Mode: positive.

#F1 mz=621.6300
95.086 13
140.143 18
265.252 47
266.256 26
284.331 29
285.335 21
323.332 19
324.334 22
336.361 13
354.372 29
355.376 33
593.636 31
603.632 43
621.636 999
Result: Mass differences fit CO to 593.636. Low-mass fragments fit 140.143 C9H18N+, 95.086 C7H11+. Formula: undetermined. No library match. Observed at 3881 s.

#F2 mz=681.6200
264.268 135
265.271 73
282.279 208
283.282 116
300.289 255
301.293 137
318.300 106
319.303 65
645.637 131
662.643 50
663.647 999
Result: Reads as inorganic or metal-containing ion. A better scan would help confirm this. Observed at 3846 s.

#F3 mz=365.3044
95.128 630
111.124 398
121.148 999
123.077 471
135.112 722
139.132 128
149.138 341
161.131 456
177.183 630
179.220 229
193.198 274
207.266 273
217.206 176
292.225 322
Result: The ion is C23H41O3+. A better scan would help confirm this. Much of the strong signal is not assigned to this ion. Observed at 3868 s.

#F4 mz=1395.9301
95.086 50 C7H11+
97.101 31
109.101 35
121.101 54 C9H13+
135.117 51 C10H15+
176.992 34
195.003 30
237.221 89 C16H29O+
256.959 108 C3H8NaO8P2+
274.969 999 C3H10NaO9P2+
547.472 478
575.503 471
Result: Likely formula C75H138O17P2 ([M+Na]+, ion C75H138NaO17P2+). Observed at 3895 s.

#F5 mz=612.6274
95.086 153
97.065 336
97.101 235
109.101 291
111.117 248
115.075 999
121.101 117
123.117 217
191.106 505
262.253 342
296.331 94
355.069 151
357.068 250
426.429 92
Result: Low-mass fragments fit 123.117 C9H15+, 121.101 C9H13+, 111.117 C8H15+, 109.101 C8H13+, 97.101 C7H13+, 95.086 C7H11+. Ranked ion formulas (unconfirmed): C39H82NO3+ 0.49. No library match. Observed at 3916 s.

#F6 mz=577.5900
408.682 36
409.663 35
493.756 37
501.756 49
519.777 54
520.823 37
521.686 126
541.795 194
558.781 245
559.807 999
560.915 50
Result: Reads as inorganic or metal-containing ion. Observed at 3874 s.

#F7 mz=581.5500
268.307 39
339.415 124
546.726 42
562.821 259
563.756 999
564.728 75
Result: Reads as inorganic or metal-containing ion. Observed at 3845 s.

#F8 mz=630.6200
250.253 120 C17H32N+
262.253 999 C18H32N+
264.268 239 C18H34N+
280.263 205 C18H34NO+
282.279 50 C18H36NO+
290.284 64 C20H36N+
630.614 52 C42H80NO2+ (precursor)
Result: A weak lead: Cer 42:2;O2, C42H81NO3, [M+H-H2O]+. Observed at 3891 s.

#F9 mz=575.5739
95.086 303 C7H11+
97.101 165 C7H13+
109.101 355 C8H13+
111.117 118 C8H15+
113.060 195 C6H9O2+
123.117 318 C9H15+
137.096 98 C9H13O+
137.132 229 C10H17+
151.148 183 C11H19+
155.107 111 C9H15O2+
165.164 91 C12H21+
252.268 999
253.272 250
575.579 242 C39H75O2+ (precursor)
Result: Best ion formula, uncertain: C39H75O2+. Observed at 3863 s.

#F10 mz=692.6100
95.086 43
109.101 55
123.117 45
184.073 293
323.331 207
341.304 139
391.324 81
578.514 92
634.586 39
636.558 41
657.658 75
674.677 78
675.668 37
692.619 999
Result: Low-mass fragments fit 123.117 C9H15+, 109.101 C8H13+, 95.086 C7H11+. Formula: undetermined. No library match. Observed at 3905 s.

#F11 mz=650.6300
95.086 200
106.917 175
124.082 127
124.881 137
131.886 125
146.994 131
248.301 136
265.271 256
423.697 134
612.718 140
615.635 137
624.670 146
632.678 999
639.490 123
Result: Reads as inorganic or metal-containing ion. Observed at 3854 s.

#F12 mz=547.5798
93.070 206 C7H9+
95.086 999 C7H11+
97.101 651 C7H13+
107.086 219 C8H11+
109.101 781 C8H13+
111.117 427 C8H15+
121.101 711 C9H13+
123.117 611 C9H15+
135.117 610 C10H15+
137.132 409 C10H17+
149.132 324 C11H17+
151.148 229 C11H19+
219.211 223 C16H27+
237.221 480 C16H29O+
Result: Best ion formula, uncertain: C38H75O+. Observed at 3888 s.

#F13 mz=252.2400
98.097 51 C6H12N+ (loss of C9H18N2)
138.128 62 C9H16N+ (loss of C6H14N2)
140.143 999 C9H18N+ (loss of C6H12N2)
153.139 466 C9H17N2+ (loss of C6H13N)
155.154 35
180.175 106 C12H22N+ (loss of C3H8N2)
195.185 169 C12H23N2+ (loss of C3H7N)
Result: Likely formula C15H29N3 ([M+H]+, ion C15H30N3+). Observed at 3871 s.

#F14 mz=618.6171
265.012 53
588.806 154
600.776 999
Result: The ion is C41H80NO2+. A better scan would help confirm this. Much of the strong signal is not assigned to this ion. Observed at 3907 s.

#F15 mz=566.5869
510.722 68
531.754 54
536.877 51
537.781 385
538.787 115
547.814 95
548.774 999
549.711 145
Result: The ion is C37H76NO2+. A better scan would help confirm this. Observed at 3899 s.

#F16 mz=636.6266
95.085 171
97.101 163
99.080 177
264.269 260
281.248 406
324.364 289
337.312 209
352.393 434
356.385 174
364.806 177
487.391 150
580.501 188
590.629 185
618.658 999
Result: The ion is C41H82NO3+. Observed at 3910 s.

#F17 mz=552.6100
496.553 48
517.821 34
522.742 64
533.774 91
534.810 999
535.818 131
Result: Reads as inorganic or metal-containing ion. Observed at 3880 s.

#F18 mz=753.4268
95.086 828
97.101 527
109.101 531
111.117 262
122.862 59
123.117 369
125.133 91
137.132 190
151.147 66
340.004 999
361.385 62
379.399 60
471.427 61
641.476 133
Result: Low-mass fragments fit 137.132 C10H17+, 125.133 C9H17+, 123.117 C9H15+, 111.117 C8H15+, 109.101 C8H13+, 97.101 C7H13+, 95.086 C7H11+. Formula: undetermined. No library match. Observed at 3875 s.

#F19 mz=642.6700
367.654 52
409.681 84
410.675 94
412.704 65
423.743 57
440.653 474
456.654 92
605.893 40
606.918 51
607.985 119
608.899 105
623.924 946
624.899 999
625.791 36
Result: Reads as inorganic or metal-containing ion. Observed at 3874 s.

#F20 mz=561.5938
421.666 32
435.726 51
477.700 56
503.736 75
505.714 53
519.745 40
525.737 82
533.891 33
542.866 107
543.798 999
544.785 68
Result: Reads as inorganic or metal-containing ion. Observed at 3921 s.

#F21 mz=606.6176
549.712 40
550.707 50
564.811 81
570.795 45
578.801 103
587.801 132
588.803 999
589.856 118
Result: The ion is C40H80NO2+. A better scan would help confirm this. Observed at 3908 s.

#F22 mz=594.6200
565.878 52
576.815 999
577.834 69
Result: Reads as inorganic or metal-containing ion. Observed at 3867 s.

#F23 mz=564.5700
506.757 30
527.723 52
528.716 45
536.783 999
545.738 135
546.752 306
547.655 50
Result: Reads as inorganic or metal-containing ion. Observed at 3887 s.

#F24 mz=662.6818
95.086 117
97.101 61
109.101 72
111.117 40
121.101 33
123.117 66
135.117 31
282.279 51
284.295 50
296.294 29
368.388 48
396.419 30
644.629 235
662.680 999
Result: Reads as inorganic or metal-containing ion. A better scan would help confirm this. Observed at 3877 s.

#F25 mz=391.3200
91.054 74 C7H7+
93.070 176 C7H9+
95.086 326 C7H11+
105.070 62 C8H9+
107.086 122 C8H11+
109.101 159 C8H13+
119.086 49 C9H11+
121.101 143 C9H13+
123.117 63 C9H15+
133.101 52 C10H13+
135.117 123 C10H15+
149.023 502
149.133 53 C11H17+
391.321 999 C25H43O3+ (precursor)
Result: The ion is C25H43O3+. Observed at 3898 s.

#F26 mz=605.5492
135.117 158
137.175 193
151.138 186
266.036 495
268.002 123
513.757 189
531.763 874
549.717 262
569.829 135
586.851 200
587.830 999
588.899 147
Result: Best ion formula, uncertain: C39H73O4+. Observed at 3844 s.

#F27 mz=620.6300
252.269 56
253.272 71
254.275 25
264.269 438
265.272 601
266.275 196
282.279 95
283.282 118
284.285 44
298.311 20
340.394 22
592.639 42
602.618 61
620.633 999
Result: Reads as inorganic or metal-containing ion. A better scan would help confirm this. Observed at 3914 s.

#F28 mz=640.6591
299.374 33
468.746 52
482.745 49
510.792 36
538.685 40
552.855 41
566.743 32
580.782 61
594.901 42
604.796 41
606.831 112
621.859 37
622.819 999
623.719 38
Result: Reads as inorganic or metal-containing ion. Observed at 3907 s.

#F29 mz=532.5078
95.086 680 C7H11+
97.101 667 C7H13+
105.000 718
107.086 360 C8H11+
109.101 999 C8H13+
111.081 638 C7H11O+
111.116 501 C8H15+
123.117 609 C9H15+
137.132 335 C10H17+
149.132 302 C11H17+
151.148 276 C11H19+
434.469 409
500.521 374
514.545 365
Result: Best ion formula, uncertain: C35H66NO2+. Observed at 3901 s.

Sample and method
Organism: Homo sapiens
Acquired on: LTQ Orbitrap Velos
Preparation in this study: MPLEx chloroform/methanol extraction of cell monolayers; lipid (organic) phase analysed by LC-MS/MS on an LTQ Orbitrap Velos, positive mode, HSS T3 column.
Material: primary human airway epithelial cells
Time: 24 h
Method: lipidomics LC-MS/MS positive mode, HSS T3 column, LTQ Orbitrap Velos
Treatment: icMERS-CoV infection
Project: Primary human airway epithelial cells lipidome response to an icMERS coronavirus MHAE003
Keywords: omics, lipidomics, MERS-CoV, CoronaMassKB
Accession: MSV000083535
